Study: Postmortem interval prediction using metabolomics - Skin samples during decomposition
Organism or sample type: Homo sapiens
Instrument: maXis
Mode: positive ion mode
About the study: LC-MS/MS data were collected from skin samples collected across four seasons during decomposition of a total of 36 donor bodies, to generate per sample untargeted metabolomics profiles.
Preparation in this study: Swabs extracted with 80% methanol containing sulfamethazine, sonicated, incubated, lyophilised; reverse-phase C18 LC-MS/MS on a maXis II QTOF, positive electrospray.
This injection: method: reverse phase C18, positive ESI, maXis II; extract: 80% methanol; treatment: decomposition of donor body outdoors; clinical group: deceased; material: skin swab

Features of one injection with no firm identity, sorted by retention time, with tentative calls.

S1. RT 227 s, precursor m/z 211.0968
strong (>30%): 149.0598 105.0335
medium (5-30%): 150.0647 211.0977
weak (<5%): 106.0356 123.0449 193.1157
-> Likely 2-(2-Hydroxyethoxy)ethyl benzoate, O=C(OCCOCCO)c1ccccc1 (C11H14O4, [M+H]+). Class: Benzene and substituted derivatives.
Assigned peaks: 105.0335 C7H5O+ benzoyl | 149.0598 C9H9O2+ (*CCOC(=O)c1ccccc1) | 211.0977 precursor
Chance of each structure for C11H14O4 [M+H]+: 2-(2-Hydroxyethoxy)ethyl benzoate, O=C(OCCOCCO)c1ccccc1 (75%) | something else (25%)

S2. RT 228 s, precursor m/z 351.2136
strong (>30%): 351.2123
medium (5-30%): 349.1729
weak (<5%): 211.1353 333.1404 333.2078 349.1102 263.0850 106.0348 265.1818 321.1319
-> Tentative composition C18H32NaO5+. A better scan would help confirm this.

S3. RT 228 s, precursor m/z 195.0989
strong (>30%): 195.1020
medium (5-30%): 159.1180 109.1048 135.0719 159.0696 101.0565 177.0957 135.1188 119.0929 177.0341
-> Tentative composition C11H15O3+. A better scan would help confirm this.

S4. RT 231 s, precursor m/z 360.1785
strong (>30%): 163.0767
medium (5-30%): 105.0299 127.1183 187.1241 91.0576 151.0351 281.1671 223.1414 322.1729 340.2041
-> Tentatively Di(propylene glycol) dibenzoate, CC(COCC(C)OC(=O)c1ccccc1)OC(=O)c1ccccc1 or a related isomer (C20H22O5, [M+NH4]+). A better scan would help confirm this.
Assigned peaks: 163.0767 C10H11O2+
Chance of each structure for C20H22O5 [M+NH4]+: Di(propylene glycol) dibenzoate, CC(COCC(C)OC(=O)c1ccccc1)OC(=O)c1ccccc1 (26%) | 2-(2-benzoyloxypropoxy)propyl benzoate, CC(COC(=O)c1ccccc1)OCC(C)OC(=O)c1ccccc1 (9%) | 2-(1-benzoyloxypropan-2-yloxy)propyl benzoate, CC(COC(=O)c1ccccc1)OC(C)COC(=O)c1ccccc1 (8%) | 3-(3-benzoyloxypropoxy)propyl benzoate, O=C(OCCCOCCCOC(=O)c1ccccc1)c1ccccc1 (6%) | something else (51%)

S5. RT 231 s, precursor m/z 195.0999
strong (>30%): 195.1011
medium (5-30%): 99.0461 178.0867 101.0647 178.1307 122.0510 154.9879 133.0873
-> Tentative composition C11H15O3+. A better scan would help confirm this.

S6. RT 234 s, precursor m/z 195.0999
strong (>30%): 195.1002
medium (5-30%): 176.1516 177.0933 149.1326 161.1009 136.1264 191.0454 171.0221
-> Tentative composition C11H15O3+. A better scan would help confirm this.

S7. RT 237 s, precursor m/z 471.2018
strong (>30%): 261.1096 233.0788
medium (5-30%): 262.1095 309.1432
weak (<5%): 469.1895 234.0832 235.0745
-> C24H32NaO8+; most likely C24H32O8 as [M+Na]+. No structure assigned.
Assigned peaks: 309.1432 C18H22NaO3+

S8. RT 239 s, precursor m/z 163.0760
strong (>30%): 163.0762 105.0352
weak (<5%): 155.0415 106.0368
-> Composition C10H11O2+; not identified further. A better scan would help confirm this.
Assigned peaks: 105.0352 C7H5O+ loss of C3H6O | 163.0762 precursor
Chance of each structure: Allyl benzoate, C=CCOC(=O)c1ccccc1 as [M+H]+ (34%) | Benzoylacetone, CC(=O)CC(=O)c1ccccc1 as [M+H]+ (10%) | 3-hydroxypropyl benzoate, O=C(OCCCO)c1ccccc1 as [M+H-H2O]+ (5%) | something else (51%)

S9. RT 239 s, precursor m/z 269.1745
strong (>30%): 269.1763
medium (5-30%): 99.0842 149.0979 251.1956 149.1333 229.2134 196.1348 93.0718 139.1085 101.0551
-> Composition C15H25O4+; not identified further. A better scan would help confirm this.

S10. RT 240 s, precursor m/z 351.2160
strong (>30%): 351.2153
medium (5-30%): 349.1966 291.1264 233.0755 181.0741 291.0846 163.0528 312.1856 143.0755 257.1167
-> Tentative composition C20H31O5+. A better scan would help confirm this.

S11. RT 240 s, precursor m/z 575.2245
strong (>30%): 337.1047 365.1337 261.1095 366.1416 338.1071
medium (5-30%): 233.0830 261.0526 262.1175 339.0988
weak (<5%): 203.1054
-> C31H36NaO9+; most likely C31H36O9 as [M+Na]+. No structure assigned.
Assigned peaks: 233.0830 C13H13O4+ | 339.0988 C21H16NaO3+ | 365.1337 C20H22NaO5+

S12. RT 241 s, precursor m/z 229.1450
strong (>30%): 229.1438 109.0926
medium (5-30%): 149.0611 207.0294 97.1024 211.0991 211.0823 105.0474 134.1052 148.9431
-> Tentative composition C12H21O4+. A better scan would help confirm this.

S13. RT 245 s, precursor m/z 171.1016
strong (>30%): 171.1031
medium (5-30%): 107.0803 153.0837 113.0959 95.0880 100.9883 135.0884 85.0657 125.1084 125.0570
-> Composition C9H15O3+; not identified further. A better scan would help confirm this.

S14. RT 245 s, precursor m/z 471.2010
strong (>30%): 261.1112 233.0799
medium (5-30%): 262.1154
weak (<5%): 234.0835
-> C24H32NaO8+; most likely C24H32O8 as [M+Na]+. No structure assigned.

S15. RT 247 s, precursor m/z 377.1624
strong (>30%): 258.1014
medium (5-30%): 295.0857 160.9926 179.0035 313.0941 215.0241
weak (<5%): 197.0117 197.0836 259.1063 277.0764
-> Formula candidates: C18H25N4O3S+ 0.12. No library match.

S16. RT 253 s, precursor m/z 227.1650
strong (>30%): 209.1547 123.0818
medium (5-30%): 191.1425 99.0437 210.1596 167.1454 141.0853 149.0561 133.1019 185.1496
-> Tentative composition C13H23O3+.
Assigned peaks: 99.0437 C5H7O2+ | 123.0818 C8H11O+ | 133.1019 C10H13+ loss of C3H10O3 | 191.1425 C13H19O+ loss of 2 H2O | 209.1547 C13H21O2+ loss of H2O

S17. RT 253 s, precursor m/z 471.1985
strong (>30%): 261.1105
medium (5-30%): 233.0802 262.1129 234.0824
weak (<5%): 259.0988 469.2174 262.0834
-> C24H32NaO8+; most likely C24H32O8 as [M+Na]+. No structure assigned.

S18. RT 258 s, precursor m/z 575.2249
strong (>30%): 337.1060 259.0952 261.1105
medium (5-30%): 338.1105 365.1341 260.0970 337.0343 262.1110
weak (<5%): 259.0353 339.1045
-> Tentative composition C31H36NaO9+.
Assigned peaks: 259.0353 C15H8NaO3+ | 365.1341 C20H22NaO5+

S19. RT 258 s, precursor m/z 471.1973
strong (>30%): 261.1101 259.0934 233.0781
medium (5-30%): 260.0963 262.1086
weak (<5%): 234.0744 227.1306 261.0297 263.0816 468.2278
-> C24H32NaO8+; most likely C24H32O8 as [M+Na]+. No structure assigned. A better scan would help confirm this.
Assigned peaks: 233.0781 C11H14NaO4+ | 259.0934 C13H16NaO4+

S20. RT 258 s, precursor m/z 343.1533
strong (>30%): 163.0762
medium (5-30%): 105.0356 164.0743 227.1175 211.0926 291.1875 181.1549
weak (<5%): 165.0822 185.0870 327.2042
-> [M+H]+ of C20H22O5; best candidate, uncertain: Di(propylene glycol) dibenzoate, CC(COCC(C)OC(=O)c1ccccc1)OC(=O)c1ccccc1.
Assigned peaks: 163.0762 C10H11O2+
Chance of each structure for C20H22O5 [M+H]+: Di(propylene glycol) dibenzoate, CC(COCC(C)OC(=O)c1ccccc1)OC(=O)c1ccccc1 (63%) | 2-(2-benzoyloxypropoxy)propyl benzoate, CC(COC(=O)c1ccccc1)OCC(C)OC(=O)c1ccccc1 (9%) | 3-(3-benzoyloxypropoxy)propyl benzoate, O=C(OCCCOCCCOC(=O)c1ccccc1)c1ccccc1 (5%) | something else (23%)

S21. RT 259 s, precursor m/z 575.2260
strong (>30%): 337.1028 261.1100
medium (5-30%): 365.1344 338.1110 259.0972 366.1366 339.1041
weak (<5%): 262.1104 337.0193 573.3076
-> C31H36NaO9+; most likely C31H36O9 as [M+Na]+. No structure assigned. A better scan would help confirm this.
Assigned peaks: 259.0972 C15H15O4+ | 337.1028 C18H18NaO5+ | 365.1344 C20H22NaO5+

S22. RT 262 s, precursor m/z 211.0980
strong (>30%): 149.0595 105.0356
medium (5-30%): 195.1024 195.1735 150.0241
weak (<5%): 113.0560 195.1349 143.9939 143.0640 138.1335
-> Likely 2-(2-Hydroxyethoxy)ethyl benzoate, O=C(OCCOCCO)c1ccccc1 (C11H14O4, [M+H]+). Class: Benzene and substituted derivatives. A better scan would help confirm this.
Assigned peaks: 149.0595 C9H9O2+ (*CCOC(=O)c1ccccc1)
Chance of each structure for C11H14O4 [M+H]+: 2-(2-Hydroxyethoxy)ethyl benzoate, O=C(OCCOCCO)c1ccccc1 (75%) | something else (25%)

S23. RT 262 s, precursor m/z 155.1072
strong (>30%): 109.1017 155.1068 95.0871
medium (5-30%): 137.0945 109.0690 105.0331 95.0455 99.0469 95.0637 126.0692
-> C9H15O2+; most likely C9H14O2 as [M+H]+. No structure assigned. A better scan would help confirm this.
Assigned peaks: 95.0871 C7H11+ loss of C2H4O2 | 109.1017 C8H13+ loss of CH2O2 | 137.0945 C9H13O+ loss of H2O | 155.1068 precursor

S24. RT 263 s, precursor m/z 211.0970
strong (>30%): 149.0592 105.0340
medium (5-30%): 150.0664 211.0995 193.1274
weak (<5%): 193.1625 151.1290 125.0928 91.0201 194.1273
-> Likely 2-(2-Hydroxyethoxy)ethyl benzoate, O=C(OCCOCCO)c1ccccc1 (C11H14O4, [M+H]+). Class: Benzene and substituted derivatives. A better scan would help confirm this.
Assigned peaks: 105.0340 C7H5O+ benzoyl | 149.0592 C9H9O2+ (*CCOC(=O)c1ccccc1)
Chance of each structure for C11H14O4 [M+H]+: 2-(2-Hydroxyethoxy)ethyl benzoate, O=C(OCCOCCO)c1ccccc1 (77%) | something else (23%)

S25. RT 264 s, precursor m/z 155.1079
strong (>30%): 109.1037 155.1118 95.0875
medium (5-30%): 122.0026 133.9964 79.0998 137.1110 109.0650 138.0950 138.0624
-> Tentative composition C9H15O2+. A better scan would help confirm this.

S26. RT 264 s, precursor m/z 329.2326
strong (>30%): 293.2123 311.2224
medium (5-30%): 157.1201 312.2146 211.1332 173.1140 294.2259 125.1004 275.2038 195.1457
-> Tentative composition C18H33O5+.
Assigned peaks: 211.1332 C12H19O3+ | 275.2038 C18H27O2+ loss of 3 H2O | 293.2123 C18H29O3+ loss of 2 H2O | 311.2224 C18H31O4+ loss of H2O

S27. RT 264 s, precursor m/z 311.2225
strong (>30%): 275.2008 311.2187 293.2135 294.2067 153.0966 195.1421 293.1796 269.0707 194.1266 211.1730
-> Tentative composition C18H31O4+. Much of the strong signal is not assigned to this ion.

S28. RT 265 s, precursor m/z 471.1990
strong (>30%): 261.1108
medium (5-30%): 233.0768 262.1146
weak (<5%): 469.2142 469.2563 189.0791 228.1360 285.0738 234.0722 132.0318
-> C24H32NaO8+; most likely C24H32O8 as [M+Na]+. No structure assigned.
Assigned peaks: 233.0768 C11H14NaO4+

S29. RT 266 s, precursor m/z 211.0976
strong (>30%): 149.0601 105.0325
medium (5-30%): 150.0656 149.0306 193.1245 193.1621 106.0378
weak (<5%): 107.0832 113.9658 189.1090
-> Likely 2-(2-Hydroxyethoxy)ethyl benzoate, O=C(OCCOCCO)c1ccccc1 (C11H14O4, [M+H]+). Class: Benzene and substituted derivatives. A better scan would help confirm this.
Assigned peaks: 105.0325 C7H5O+ benzoyl | 149.0601 C9H9O2+ (*CCOC(=O)c1ccccc1)
Chance of each structure for C11H14O4 [M+H]+: 2-(2-Hydroxyethoxy)ethyl benzoate, O=C(OCCOCCO)c1ccccc1 (77%) | something else (23%)

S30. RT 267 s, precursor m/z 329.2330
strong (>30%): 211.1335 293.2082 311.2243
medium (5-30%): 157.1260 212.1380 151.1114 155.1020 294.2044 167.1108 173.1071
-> Tentative composition C18H33O5+.
Assigned peaks: 151.1114 C10H15O+ | 211.1335 C12H19O3+ | 293.2082 C18H29O3+ loss of 2 H2O | 311.2243 C18H31O4+ loss of H2O

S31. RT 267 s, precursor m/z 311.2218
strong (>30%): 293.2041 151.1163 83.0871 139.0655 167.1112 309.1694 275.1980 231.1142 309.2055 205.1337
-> Small ions: 83.0871 C6H11+. No formula scored well. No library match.

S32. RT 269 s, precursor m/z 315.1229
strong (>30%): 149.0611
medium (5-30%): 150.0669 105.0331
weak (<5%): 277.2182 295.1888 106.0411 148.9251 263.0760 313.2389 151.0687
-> Likely Diethylene glycol dibenzoate, O=C(OCCOCCOC(=O)c1ccccc1)c1ccccc1 (C18H18O5, [M+H]+). A better scan would help confirm this.
Assigned peaks: 105.0331 C7H5O+ benzoyl | 149.0611 C9H9O2+ (*CCOC(=O)c1ccccc1)
Chance of each structure for C18H18O5 [M+H]+: Diethylene glycol dibenzoate, O=C(OCCOCCOC(=O)c1ccccc1)c1ccccc1 (87%) | something else (13%)

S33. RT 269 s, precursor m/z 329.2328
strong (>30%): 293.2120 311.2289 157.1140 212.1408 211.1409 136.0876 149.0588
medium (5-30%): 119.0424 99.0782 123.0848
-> Composition C18H33O5+; not identified further. A better scan would help confirm this. Much of the strong signal is not assigned to this ion.

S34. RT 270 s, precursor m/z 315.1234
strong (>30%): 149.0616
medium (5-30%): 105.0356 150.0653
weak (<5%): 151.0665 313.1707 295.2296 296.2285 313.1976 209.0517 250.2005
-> Likely Diethylene glycol dibenzoate, O=C(OCCOCCOC(=O)c1ccccc1)c1ccccc1 (C18H18O5, [M+H]+). A better scan would help confirm this.
Assigned peaks: 149.0616 C9H9O2+ (*CCOC(=O)c1ccccc1)
Chance of each structure for C18H18O5 [M+H]+: Diethylene glycol dibenzoate, O=C(OCCOCCOC(=O)c1ccccc1)c1ccccc1 (87%) | something else (13%)
